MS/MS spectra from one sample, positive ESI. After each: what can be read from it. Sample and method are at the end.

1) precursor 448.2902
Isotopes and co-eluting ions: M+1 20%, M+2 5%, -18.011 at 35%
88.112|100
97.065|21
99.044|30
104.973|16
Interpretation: Ion formula C22H42NO8+; adduct and structure open. A better scan would help confirm this. Confidence 0.91. RT = 28.9 min CE 30.
Annotated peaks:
  m/z 97.065 C6H9O+
  m/z 99.044 C5H7O2+

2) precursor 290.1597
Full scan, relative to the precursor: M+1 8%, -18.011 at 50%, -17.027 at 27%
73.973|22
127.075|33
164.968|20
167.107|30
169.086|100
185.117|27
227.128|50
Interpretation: Ion C13H24NO6+, likely [M+NH4]+ of C13H20O6; structure open. Confidence 0.83. RT = 28.9 min CE 30.
Annotated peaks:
  m/z 127.075 C7H11O2+ loss of C6H13NO4
  m/z 167.107 C10H15O2+ loss of C3H9NO4
  m/z 169.086 C9H13O3+ loss of C4H11NO3
  m/z 185.117 C10H17O3+ loss of C3H7NO3

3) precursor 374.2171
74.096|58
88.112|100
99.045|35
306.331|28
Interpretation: Tentative composition C18H32NO7+. A better scan would help confirm this. Confidence 0.85. The spectrum may be mixed. RT = 28.9 min CE 30.
Annotated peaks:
  m/z 74.096 C4H12N+
  m/z 88.112 C5H14N+
  m/z 99.045 C5H7O2+

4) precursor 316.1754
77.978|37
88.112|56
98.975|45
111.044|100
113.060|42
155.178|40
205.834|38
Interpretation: Tentative composition C15H26NO6+. A better scan would help confirm this. Confidence 0.89. The spectrum may be mixed. RT = 28.9 min CE 30.
Annotated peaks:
  m/z 88.112 C5H14N+
  m/z 111.044 C6H7O2+
  m/z 113.060 C6H9O2+
  m/z 155.178 C11H23+ loss of C4H3NO6

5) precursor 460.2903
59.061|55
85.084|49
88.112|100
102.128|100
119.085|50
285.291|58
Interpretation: Tentative composition C23H42NO8+. A better scan would help confirm this. Confidence 0.83. The spectrum may be mixed. RT = 28.9 min CE 30.
Annotated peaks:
  m/z 88.112 C5H14N+
  m/z 102.128 C6H16N+
  m/z 119.085 C9H11+

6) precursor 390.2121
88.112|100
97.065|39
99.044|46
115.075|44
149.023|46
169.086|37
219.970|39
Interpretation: Tentative composition C18H32NO8+. A better scan would help confirm this. Confidence 0.85. The spectrum may be mixed. RT = 28.9 min CE 30.
Annotated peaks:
  m/z 88.112 C5H14N+
  m/z 97.065 C6H9O+
  m/z 99.044 C5H7O2+
  m/z 115.075 C6H11O2+
  m/z 149.023 C8H5O3+
  m/z 169.086 C9H13O3+

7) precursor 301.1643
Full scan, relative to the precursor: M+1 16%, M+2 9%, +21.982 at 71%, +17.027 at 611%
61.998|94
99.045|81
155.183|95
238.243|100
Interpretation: Tentative composition C15H25O6+. This ion alone may not settle the call. Much of the strong signal is not assigned to this ion. RT = 29.0 min CE 30.

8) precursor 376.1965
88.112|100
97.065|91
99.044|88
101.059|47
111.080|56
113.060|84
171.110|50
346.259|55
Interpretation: Tentative composition C17H30NO8+. Confidence 0.85. The spectrum may be mixed. RT = 29.0 min CE 30.
Annotated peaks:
  m/z 97.065 C6H9O+
  m/z 99.044 C5H7O2+
  m/z 101.059 C5H9O2+
  m/z 111.080 C7H11O+
  m/z 113.060 C6H9O2+

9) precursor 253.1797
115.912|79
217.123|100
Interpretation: Ion formula C15H25O3+; adduct and structure open. A better scan would help confirm this. The spectrum may be mixed. RT = 29.0 min CE 30.

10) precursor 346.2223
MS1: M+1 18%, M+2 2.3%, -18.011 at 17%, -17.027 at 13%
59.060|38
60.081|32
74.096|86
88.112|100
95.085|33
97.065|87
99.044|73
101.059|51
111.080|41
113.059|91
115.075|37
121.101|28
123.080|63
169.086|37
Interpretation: Tentative composition C17H32NO6+. A better scan would help confirm this. Confidence 0.88. RT = 29.0 min CE 30.
Ranked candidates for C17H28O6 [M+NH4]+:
  C=CC(=O)OCCCOCC(C)(C)COCCCOC(=O)C=C 0.15
  something else 0.85
Annotated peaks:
  m/z 60.081 C3H10N+
  m/z 74.096 C4H12N+
  m/z 88.112 C5H14N+
  m/z 95.085 C7H11+
  m/z 97.065 C6H9O+
  m/z 99.044 C5H7O2+
  m/z 101.059 C5H9O2+
  m/z 111.080 C7H11O+
  m/z 113.059 C6H9O2+
  m/z 115.075 C6H11O2+
  m/z 121.101 C9H13+
  m/z 123.080 C8H11O+
  m/z 169.086 C9H13O3+ loss of C8H19NO3

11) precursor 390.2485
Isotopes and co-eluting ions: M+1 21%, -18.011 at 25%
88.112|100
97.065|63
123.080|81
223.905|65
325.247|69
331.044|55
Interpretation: Tentative composition C19H36NO7+. A better scan would help confirm this. Confidence 0.83. RT = 29.0 min CE 30.
Annotated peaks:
  m/z 88.112 C5H14N+
  m/z 97.065 C6H9O+
  m/z 123.080 C8H11O+

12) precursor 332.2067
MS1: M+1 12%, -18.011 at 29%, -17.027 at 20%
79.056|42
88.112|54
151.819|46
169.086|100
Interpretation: Tentative composition C16H30NO6+. A better scan would help confirm this. Confidence 0.89. RT = 29.0 min CE 30.
Annotated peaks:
  m/z 88.112 C5H14N+
  m/z 169.086 C9H13O3+ loss of C7H17NO3

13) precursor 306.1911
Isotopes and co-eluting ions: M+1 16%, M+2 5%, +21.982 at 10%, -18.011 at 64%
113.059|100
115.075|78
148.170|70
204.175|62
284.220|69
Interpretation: Tentative composition C14H28NO6+. Much of the strong signal is not assigned to this ion. RT = 29.0 min CE 30.

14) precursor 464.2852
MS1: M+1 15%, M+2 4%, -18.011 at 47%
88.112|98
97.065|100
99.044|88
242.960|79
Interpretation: Tentative composition C22H42NO9+. A better scan would help confirm this. Confidence 0.74. RT = 29.0 min CE 30.
Annotated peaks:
  m/z 97.065 C6H9O+
  m/z 99.044 C5H7O2+

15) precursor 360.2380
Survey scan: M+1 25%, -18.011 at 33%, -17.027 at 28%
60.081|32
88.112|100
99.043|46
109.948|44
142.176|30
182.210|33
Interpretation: Tentative composition C18H34NO6+. A better scan would help confirm this. Confidence 0.86. RT = 29.0 min CE 30.
Annotated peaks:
  m/z 60.081 C3H10N+
  m/z 88.112 C5H14N+
  m/z 99.043 C5H7O2+

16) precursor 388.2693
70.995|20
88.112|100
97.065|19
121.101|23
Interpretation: Tentative composition C20H38NO6+. A better scan would help confirm this. Confidence 0.77. The spectrum may be mixed. RT = 29.0 min CE 30.
Annotated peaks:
  m/z 88.112 C5H14N+
  m/z 97.065 C6H9O+
  m/z 121.101 C9H13+

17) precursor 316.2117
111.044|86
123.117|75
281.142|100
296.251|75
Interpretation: Tentative composition C16H30NO5+. A better scan would help confirm this. Much of the strong signal is not assigned to this ion. The spectrum may be mixed. RT = 29.0 min CE 30.

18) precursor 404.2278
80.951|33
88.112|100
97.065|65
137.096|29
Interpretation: Tentative composition C19H34NO8+. A better scan would help confirm this. Confidence 0.87. The spectrum may be mixed. RT = 29.0 min CE 30.
Annotated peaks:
  m/z 88.112 C5H14N+
  m/z 97.065 C6H9O+
  m/z 137.096 C9H13O+

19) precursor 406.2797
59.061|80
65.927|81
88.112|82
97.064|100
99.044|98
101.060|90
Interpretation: Tentative composition C20H40NO7+. A better scan would help confirm this. Confidence 0.87. The spectrum may be mixed. RT = 29.0 min CE 30.
Annotated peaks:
  m/z 88.112 C5H14N+
  m/z 97.064 C6H9O+
  m/z 99.044 C5H7O2+
  m/z 101.060 C5H9O2+

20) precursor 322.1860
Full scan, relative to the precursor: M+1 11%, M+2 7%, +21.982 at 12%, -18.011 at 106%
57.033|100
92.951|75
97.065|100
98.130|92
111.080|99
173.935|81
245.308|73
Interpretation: Ion formula C14H28NO7+; adduct and structure open. A better scan would help confirm this. Much of the strong signal is not assigned to this ion. RT = 29.0 min CE 30.

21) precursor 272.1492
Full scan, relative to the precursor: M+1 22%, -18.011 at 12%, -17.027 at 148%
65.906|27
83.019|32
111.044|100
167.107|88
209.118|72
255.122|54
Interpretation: Tentative composition C13H22NO5+. Confidence 0.83. RT = 29.0 min CE 30.
Annotated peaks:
  m/z 111.044 C6H7O2+ loss of C7H15NO3
  m/z 167.107 C10H15O2+ loss of C3H7NO3
  m/z 209.118 C12H17O3+ loss of CH5NO2
  m/z 255.122 C13H19O5+ loss of NH3

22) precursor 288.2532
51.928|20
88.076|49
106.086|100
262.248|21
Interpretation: [M+H]+ of C16H33NO3; a weak lead is Lauryl diethanolamide, CCCCCCCCCCCC(=O)N(CCO)CCO or something close to it. Likely class: Fatty Acyls. Confidence 0.67. The spectrum may be mixed. RT = 29.0 min CE 30.
Ranked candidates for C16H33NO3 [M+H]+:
  Lauryl diethanolamide, CCCCCCCCCCCC(=O)N(CCO)CCO 0.32
  something else 0.68
Annotated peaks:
  m/z 88.076 C4H10NO+
  m/z 106.086 C4H12NO2+ loss of C12H22O

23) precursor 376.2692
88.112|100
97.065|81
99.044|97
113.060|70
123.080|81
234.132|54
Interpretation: Tentative composition C19H38NO6+. A better scan would help confirm this. Confidence 0.72. The spectrum may be mixed. RT = 29.0 min CE 30.
Annotated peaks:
  m/z 88.112 C5H14N+
  m/z 97.065 C6H9O+
  m/z 99.044 C5H7O2+
  m/z 113.060 C6H9O2+
  m/z 123.080 C8H11O+
  m/z 234.132 C10H20NO5+ loss of C9H18O

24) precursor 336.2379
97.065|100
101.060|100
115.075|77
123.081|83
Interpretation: Tentative composition C16H34NO6+. Confidence 0.84. The spectrum may be mixed. RT = 29.0 min CE 30.
Annotated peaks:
  m/z 97.065 C6H9O+
  m/z 101.060 C5H9O2+
  m/z 115.075 C6H11O2+
  m/z 123.081 C8H11O+

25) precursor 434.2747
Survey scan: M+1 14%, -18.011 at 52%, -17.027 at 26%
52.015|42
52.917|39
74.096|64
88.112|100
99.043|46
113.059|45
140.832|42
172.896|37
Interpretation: Tentative composition C21H40NO8+. A better scan would help confirm this. Confidence 0.83. RT = 29.0 min CE 30.
Annotated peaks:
  m/z 74.096 C4H12N+
  m/z 88.112 C5H14N+
  m/z 99.043 C5H7O2+
  m/z 113.059 C6H9O2+

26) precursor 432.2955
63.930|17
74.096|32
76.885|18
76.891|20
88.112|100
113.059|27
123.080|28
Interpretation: Formula candidates: C22H42NO7+ (67% of fragment height). Assuming C22H42NO7+: fragments: 123.080 C8H11O+, 113.059 C6H9O2+, 88.112 C5H14N+, 74.096 C4H12N+. The spectrum may be mixed. RT = 29.0 min CE 30.

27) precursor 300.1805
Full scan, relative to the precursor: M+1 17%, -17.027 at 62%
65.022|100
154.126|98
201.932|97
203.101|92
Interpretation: Tentative composition C15H26NO5+. A better scan would help confirm this. Much of the strong signal is not assigned to this ion. RT = 29.0 min CE 30.

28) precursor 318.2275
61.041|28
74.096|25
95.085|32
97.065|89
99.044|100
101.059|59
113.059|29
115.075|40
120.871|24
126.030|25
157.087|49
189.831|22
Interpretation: Tentative composition C16H32NO5+. Confidence 0.83. The spectrum may be mixed. RT = 29.0 min CE 30.
Annotated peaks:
  m/z 74.096 C4H12N+
  m/z 95.085 C7H11+
  m/z 97.065 C6H9O+
  m/z 99.044 C5H7O2+
  m/z 101.059 C5H9O2+
  m/z 113.059 C6H9O2+
  m/z 115.075 C6H11O2+
  m/z 157.087 C8H13O3+ loss of C8H19NO2

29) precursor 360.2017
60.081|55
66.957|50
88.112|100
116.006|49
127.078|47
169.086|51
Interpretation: Tentative composition C17H30NO7+. A better scan would help confirm this. Confidence 0.69. The spectrum may be mixed. RT = 29.0 min CE 30.
Annotated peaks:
  m/z 60.081 C3H10N+
  m/z 88.112 C5H14N+
  m/z 169.086 C9H13O3+ loss of C8H17NO4

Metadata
Organism or sample type: Caenorhabditis elegans
Acquired on: Thermo Orbitrap ID-X Tribrid
Material: whole worms (day 1 adults)
Method: positive mode lipidomics, C18
Genotype: wild type
Medium: NGM plates with OP50, 51 mM NaCl
Time: day 1 adult
Sample: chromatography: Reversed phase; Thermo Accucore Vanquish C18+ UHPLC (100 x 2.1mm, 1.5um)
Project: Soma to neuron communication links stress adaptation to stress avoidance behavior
